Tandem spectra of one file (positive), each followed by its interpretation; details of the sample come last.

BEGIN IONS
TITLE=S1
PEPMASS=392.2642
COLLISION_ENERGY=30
68.9818 55
70.9960 57
88.1115 75 C5H14N+
97.0644 93 C6H9O+
101.0599 93 C5H9O2+
113.0596 100 C6H9O2+
123.0797 68 C8H11O+
131.0702 80 C6H11O3+
149.0235 85 C8H5O3+
150.0271 74
236.1279 62
326.7168 63
END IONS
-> Best ion formula, uncertain: C19H38NO7+. Another ion of the same compound would help confirm this. The spectrum may be mixed. It comes off at 3.2 min.

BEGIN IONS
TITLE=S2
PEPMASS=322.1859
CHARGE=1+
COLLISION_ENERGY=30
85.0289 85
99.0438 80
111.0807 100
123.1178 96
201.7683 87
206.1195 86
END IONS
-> Best ion formula, uncertain: C14H28NO7+. A better scan would help confirm this. It comes off at 3.2 min.

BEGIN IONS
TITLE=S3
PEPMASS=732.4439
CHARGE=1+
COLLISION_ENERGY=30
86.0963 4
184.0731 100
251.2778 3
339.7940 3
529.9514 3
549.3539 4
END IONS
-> Candidate ion formulas, none certain: C37H67NO11P+ (score 0.40, explains 73%). It comes off at 3.2 min.

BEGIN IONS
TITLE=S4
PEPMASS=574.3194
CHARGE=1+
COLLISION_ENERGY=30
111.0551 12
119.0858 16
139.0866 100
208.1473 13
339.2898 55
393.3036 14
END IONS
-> Fragments with one fitting formula: 139.0866 C7H11N2O+, 111.0551 C5H7N2O+. It comes off at 3.2 min.

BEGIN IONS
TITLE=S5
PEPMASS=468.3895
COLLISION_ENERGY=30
89.0596 100
119.0920 33
123.1168 40 C9H15+
133.0859 74
192.1451 31
202.1091 36
246.2859 32
283.1758 52
END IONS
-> Best ion formula, uncertain: C24H54NO7+. The spectrum may be mixed. It comes off at 3.2 min.
Ranked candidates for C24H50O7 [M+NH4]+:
Hexaethylene glycol monododecyl ether, CCCCCCCCCCCCOCCOCCOCCOCCOCCOCCO: 35%
other: 65%

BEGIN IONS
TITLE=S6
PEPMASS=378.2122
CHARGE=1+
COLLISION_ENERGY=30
57.0335 83 C3H5O+
57.0700 59 C4H9+
71.0488 61 C4H7O+
89.0593 75 C4H9O2+
97.0645 79 C6H9O+
99.0439 100 C5H7O2+
184.0786 41
END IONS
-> Likely formula C17H28O8 ([M+NH4]+, ion C17H32NO8+). A better scan would help confirm this. It comes off at 3.2 min.
Ranked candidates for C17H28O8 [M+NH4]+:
C(OCC(COCC1CO1)(COCC1CO1)COCC1CO1)C1CO1: 34%
CCC(=O)OCC(COC(=O)CC)(COC(=O)CC)COC(=O)CC: 5%
other: 61%

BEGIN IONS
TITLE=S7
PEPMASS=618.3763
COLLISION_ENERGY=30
90.0431 3
184.0732 100 C5H15NO4P+
238.7548 3
325.1925 3
618.3757 5 C31H57NO9P+ (precursor)
END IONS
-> Best ion formula, uncertain: C31H57NO9P+. Class: Glycerophospholipids. It comes off at 3.2 min.

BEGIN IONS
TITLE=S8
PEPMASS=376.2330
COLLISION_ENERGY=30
88.1123 76 C5H14N+
97.0647 100 C6H9O+
99.0443 58 C5H7O2+
99.9865 45
100.0696 58
101.0596 87 C5H9O2+
113.0600 85 C6H9O2+
123.0797 67 C8H11O+
182.1755 46
END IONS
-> Composition C18H34NO7+; not identified further. A better scan would help confirm this. It comes off at 3.2 min.

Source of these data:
Species: Caenorhabditis elegans
Instrument: Thermo Orbitrap ID-X Tribrid
Method: positive mode lipidomics, C18
Time: day 1 adult
Genotype: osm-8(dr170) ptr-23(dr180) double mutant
Material: whole worms (day 1 adults)
Medium: NGM plates with OP50, 51 mM NaCl
Sample: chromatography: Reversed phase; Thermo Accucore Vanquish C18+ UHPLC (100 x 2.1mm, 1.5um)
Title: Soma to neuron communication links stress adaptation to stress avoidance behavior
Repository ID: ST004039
